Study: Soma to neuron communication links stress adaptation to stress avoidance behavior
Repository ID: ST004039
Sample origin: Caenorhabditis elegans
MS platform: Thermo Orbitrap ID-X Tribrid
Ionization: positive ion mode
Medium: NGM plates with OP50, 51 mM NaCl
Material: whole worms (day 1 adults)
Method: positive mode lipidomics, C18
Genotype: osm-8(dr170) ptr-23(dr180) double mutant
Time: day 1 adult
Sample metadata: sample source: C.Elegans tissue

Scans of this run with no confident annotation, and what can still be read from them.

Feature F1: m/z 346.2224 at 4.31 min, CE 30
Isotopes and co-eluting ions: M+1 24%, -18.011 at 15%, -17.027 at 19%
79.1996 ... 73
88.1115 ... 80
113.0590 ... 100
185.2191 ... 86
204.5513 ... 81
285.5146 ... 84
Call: Ion formula probably C17H32NO6+. Some main peaks are unassigned, so the spectrum may be mixed.

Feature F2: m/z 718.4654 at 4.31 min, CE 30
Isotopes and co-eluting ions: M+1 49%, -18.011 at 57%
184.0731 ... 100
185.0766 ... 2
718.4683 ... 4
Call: A weak lead: PS 31:2, C37H68NO10P, [M+H]+. Estimated probability 0.68.
Fragment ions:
  718.4683: precursor
  184.0731: C5H15NO4P+

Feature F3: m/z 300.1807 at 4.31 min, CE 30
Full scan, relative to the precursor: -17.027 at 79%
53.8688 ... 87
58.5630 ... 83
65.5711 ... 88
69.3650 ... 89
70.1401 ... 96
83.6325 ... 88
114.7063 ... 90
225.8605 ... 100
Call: The ion is C15H26NO5+. This scan alone may not settle the call. Some main peaks are unassigned, so the spectrum may be mixed.

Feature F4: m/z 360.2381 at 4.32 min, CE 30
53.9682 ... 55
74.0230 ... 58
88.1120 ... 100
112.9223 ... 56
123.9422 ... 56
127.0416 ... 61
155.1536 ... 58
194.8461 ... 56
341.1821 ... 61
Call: Ion formula probably C18H34NO6+. This scan alone may not settle the call. Some main peaks are unassigned, so the spectrum may be mixed. The spectrum may be mixed.

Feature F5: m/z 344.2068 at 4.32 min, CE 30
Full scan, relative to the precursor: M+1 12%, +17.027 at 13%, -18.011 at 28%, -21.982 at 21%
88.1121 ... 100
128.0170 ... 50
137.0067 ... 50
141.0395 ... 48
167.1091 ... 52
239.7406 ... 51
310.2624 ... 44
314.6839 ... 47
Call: Ion formula probably C17H30NO6+. Another ion of the same compound would help confirm this. Some main peaks are unassigned, so the spectrum may be mixed.

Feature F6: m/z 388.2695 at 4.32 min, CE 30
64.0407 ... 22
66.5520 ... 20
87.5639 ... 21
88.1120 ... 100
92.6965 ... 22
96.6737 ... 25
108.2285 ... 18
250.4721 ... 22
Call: Ion formula probably C20H38NO6+. This scan alone may not settle the call. Some main peaks are unassigned, so the spectrum may be mixed. The spectrum may be mixed.

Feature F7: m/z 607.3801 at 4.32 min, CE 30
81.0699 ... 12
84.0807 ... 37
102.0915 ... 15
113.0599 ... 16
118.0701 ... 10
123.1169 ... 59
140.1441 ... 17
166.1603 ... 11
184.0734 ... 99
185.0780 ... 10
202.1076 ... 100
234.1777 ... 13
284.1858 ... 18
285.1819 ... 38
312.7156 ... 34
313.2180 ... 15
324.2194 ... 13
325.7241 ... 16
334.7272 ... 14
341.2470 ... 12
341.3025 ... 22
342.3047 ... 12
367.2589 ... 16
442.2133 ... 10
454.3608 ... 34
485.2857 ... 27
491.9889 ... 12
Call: Low-mass fragments fit 123.1169 C9H15+, 113.0599 C6H9O2+, 102.0915 C5H12NO+, 84.0807 C5H10N+, 81.0699 C6H9+. Possible markers: 84.0807 (lysine or pipecolate immonium). No formula scored well. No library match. The spectrum may be mixed.

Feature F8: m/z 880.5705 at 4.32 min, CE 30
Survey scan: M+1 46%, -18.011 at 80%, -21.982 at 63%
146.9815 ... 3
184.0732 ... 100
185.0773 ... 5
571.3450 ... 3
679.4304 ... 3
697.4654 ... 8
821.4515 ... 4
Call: A weak lead: PC 40:7;O3, C48H82NO11P, [M+H]+. Estimated probability 0.61.
Fragment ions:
  184.0732: C5H15NO4P+

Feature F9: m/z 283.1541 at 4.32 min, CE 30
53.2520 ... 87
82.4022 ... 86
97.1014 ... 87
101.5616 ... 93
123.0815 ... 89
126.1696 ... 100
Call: Ion formula probably C15H23O5+. Another ion of the same compound would help confirm this. Some main peaks are unassigned, so the spectrum may be mixed. The spectrum may be mixed.

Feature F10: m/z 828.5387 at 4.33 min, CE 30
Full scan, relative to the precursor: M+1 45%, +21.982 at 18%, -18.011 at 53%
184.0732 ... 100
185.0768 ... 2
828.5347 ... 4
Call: Tentatively CCCCCC=CCC1C(=CC2OC2CCCC(=O)OC(COC(=O)CCCCCCCCCCCCCCC)COP(=O)([O-])OCC[N+](C)(C)C)C(=O)CC1O or a related isomer (C44H78NO11P, [M+H]+). Class: Glycerophospholipids. Estimated probability 0.50.
Fragment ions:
  828.5347: precursor
  184.0732: C5H15NO4P+
Chance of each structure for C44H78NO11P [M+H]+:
  0.41 CCCCCC=CCC1C(=CC2OC2CCCC(=O)OC(COC(=O)CCCCCCCCCCCCCCC)COP(=O)([O-])OCC[N+](C)(C)C)C(=O)CC1O
  0.03 CCCCCCC=CCCCCCCCC(=O)OCC(COP(=O)([O-])OCC[N+](C)(C)C)OC(=O)CCCC=CCC1C(=O)CC(O)C1C=CC(O)CCCCC
  0.56 none of these

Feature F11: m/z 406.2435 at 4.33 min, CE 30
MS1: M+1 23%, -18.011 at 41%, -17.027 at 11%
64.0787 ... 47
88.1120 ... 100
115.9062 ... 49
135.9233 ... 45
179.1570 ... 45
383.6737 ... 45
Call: Ion formula probably C19H36NO8+. This scan alone may not settle the call. Some main peaks are unassigned, so the spectrum may be mixed.

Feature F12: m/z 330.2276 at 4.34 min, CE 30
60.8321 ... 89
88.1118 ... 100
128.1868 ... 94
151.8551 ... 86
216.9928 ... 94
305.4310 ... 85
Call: Ion formula probably C17H32NO5+. Some main peaks are unassigned, so the spectrum may be mixed. The spectrum may be mixed.

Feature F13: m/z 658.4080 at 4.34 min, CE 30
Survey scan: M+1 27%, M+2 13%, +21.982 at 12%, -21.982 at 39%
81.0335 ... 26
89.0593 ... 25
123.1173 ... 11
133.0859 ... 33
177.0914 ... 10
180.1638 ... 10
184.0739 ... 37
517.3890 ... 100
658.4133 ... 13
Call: Ion formula probably C34H61NO9P+. Estimated probability 0.64.
Fragment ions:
  658.4133: precursor
  517.3890: C32H53O5+
  184.0739: C5H15NO4P+
  177.0914: C11H13O2+
  123.1173: C9H15+
  81.0335: C5H5O+

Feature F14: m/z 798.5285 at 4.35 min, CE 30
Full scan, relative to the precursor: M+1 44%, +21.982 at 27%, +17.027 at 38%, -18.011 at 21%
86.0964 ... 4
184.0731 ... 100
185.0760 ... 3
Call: Likely formula C43H76NO10P ([M+H]+, ion C43H77NO10P+). Class: Glycerophospholipids. Estimated probability 0.87.
Fragment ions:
  184.0731: C5H15NO4P+
  86.0964: C5H12N+
Chance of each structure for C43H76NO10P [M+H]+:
  0.15 CCCCCCCCCCCCCCC(=O)OCC(COP(=O)([O-])OCC[N+](C)(C)C)OC(=O)CCCC=CCC1C=CC(=O)C1C=CC(O)CCCCC
  0.07 CCCCCCCCCCCCCCC(=O)OC(COC(=O)CCCC=CCC1C=CC(=O)C1C=CC(O)CCCCC)COP(=O)([O-])OCC[N+](C)(C)C
  0.78 none of these

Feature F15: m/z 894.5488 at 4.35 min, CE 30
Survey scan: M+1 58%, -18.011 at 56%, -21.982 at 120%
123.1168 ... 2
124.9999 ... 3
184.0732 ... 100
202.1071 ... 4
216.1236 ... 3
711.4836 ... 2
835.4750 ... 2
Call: Ion formula probably C48H81NO12P+. This scan alone may not settle the call. Estimated probability 0.74.
Fragment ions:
  184.0732: C5H15NO4P+
